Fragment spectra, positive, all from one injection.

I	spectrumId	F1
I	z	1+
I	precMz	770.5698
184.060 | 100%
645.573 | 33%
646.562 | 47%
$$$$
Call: Best ion formula, uncertain: C43H81NO8P+. RT 18.3 min.

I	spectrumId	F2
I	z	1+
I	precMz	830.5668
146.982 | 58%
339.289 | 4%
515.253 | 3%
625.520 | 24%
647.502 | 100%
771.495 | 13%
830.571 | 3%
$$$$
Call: Likely formula C46H82NO8P ([M+Na]+, ion C46H82NNaO8P+). Class: Glycerophospholipids. RT 19.0 min.

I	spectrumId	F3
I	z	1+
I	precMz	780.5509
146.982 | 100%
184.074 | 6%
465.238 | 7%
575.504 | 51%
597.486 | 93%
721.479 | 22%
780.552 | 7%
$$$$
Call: Likely formula C42H80NO8P ([M+Na]+, ion C42H80NNaO8P+). Class: Glycerophospholipids. RT 19.2 min.

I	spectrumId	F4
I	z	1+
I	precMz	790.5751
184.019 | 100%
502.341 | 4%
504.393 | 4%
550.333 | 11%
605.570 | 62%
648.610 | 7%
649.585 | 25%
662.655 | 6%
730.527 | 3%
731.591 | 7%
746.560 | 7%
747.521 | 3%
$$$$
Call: Best ion formula, uncertain: C46H81NO7P+. This scan alone may not settle the call. RT 19.4 min.

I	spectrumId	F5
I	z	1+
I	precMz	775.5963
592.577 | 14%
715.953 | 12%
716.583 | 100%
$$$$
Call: Tentatively the lipid PC 34:2 (C42H80NO8P, [M+NH4]+). RT 19.5 min.

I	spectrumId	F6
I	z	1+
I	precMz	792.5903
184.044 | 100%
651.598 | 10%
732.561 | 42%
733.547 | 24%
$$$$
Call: Best ion formula, uncertain: C46H83NO7P+. RT 19.6 min.

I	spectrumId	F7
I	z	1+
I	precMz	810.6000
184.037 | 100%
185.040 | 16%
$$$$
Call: Probably PC 38:4, C46H84NO8P, as [M+H]+. RT 19.7 min.

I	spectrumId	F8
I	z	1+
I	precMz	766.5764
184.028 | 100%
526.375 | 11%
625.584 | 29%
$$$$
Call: Best ion formula, uncertain: C44H81NO7P+. This scan alone may not settle the call. RT 19.7 min.

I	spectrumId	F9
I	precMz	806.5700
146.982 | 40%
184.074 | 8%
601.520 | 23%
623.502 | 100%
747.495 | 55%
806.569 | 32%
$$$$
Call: Probably PC 36:3, C44H82NO8P, as [M+Na]+. RT 19.8 min.

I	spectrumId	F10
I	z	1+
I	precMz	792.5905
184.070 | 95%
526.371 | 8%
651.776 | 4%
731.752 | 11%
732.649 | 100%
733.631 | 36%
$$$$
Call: Best ion formula, uncertain: C46H83NO7P+. Some main peaks are unassigned, so the spectrum may be mixed. RT 20.0 min.

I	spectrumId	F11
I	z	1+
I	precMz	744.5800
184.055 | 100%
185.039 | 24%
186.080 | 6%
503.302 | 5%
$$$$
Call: Best ion formula, uncertain: C42H81NO7P+. What was isolated is the M+2 isotope of that ion. RT 20.1 min.

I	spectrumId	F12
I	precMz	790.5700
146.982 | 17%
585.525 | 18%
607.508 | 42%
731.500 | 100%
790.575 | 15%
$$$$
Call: Likely formula C44H82NO7P ([M+Na]+, ion C44H82NNaO7P+). Class: Glycerophospholipids. RT 20.1 min.

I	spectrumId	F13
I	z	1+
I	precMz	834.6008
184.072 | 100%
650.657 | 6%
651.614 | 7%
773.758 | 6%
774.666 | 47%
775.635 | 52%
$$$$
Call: Ion formula C48H85NO8P+; adduct and structure open. RT 20.1 min.

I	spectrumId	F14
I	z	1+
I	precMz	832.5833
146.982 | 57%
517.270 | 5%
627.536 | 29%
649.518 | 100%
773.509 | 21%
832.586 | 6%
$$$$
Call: Tentatively the lipid PC 38:4 (C46H84NO8P, [M+Na]+). RT 20.2 min.

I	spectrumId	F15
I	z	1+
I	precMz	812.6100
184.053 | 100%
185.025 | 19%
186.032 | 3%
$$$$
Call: Best ion formula, uncertain: C46H85NO8P+. What was isolated is the M+2 isotope of that ion. RT 20.3 min.

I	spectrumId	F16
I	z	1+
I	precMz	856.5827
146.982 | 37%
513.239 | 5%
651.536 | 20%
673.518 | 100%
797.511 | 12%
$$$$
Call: Tentatively the lipid PC 40:6 (C48H84NO8P, [M+Na]+). RT 20.3 min.

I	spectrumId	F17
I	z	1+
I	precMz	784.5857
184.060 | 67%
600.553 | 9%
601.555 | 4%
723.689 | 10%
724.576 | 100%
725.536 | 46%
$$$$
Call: Tentatively the lipid PC 36:3 (C44H82NO8P, [M+H]+). RT 20.4 min.

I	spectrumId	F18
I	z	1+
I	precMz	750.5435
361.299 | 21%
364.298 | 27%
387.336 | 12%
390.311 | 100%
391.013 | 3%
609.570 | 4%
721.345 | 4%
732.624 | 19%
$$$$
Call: Ion formula C43H77NO7P+; adduct and structure open. This scan alone may not settle the call. RT 20.4 min.

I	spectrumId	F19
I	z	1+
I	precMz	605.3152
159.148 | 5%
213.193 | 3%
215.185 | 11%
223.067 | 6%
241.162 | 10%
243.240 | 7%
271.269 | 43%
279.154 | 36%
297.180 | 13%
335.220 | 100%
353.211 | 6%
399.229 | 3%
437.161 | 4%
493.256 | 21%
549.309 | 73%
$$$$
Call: Ion formula C33H51O6P2+; adduct and structure open. This scan alone may not settle the call. RT 20.4 min.

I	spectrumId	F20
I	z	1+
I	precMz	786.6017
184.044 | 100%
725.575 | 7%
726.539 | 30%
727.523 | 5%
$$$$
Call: Best ion formula, uncertain: C44H85NO8P+. RT 20.6 min.

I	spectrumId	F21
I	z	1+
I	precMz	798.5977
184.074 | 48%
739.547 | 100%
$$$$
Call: Best ion formula, uncertain: C45H85NO8P+. This scan alone may not settle the call. RT 20.6 min.

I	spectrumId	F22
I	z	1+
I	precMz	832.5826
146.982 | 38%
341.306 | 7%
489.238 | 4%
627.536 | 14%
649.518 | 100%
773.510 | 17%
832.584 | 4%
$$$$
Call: Tentatively the lipid PC 38:4 (C46H84NO8P, [M+Na]+). RT 20.7 min.

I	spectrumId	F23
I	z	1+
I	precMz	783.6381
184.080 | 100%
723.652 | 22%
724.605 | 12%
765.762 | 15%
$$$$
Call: Best ion formula, uncertain: C45H88N2O6P+. This scan alone may not settle the call. RT 20.8 min.

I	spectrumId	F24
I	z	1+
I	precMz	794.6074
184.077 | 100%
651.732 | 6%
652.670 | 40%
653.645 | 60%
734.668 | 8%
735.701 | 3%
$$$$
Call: Best ion formula, uncertain: C46H85NO7P+. RT 20.8 min.

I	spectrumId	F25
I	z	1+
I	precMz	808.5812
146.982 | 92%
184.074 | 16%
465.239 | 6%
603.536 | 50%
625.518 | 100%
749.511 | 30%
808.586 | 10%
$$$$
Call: Likely formula C44H84NO8P ([M+Na]+, ion C44H84NNaO8P+). Class: Glycerophospholipids. RT 21.1 min.

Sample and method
Source: Homo sapiens
Instrument: LTQ Velos ETD
Sample metadata: clinical group: undiagnosed disease network participant (proband or relative); material: blood plasma; method: LC-MS/MS lipidomics positive mode
Dataset: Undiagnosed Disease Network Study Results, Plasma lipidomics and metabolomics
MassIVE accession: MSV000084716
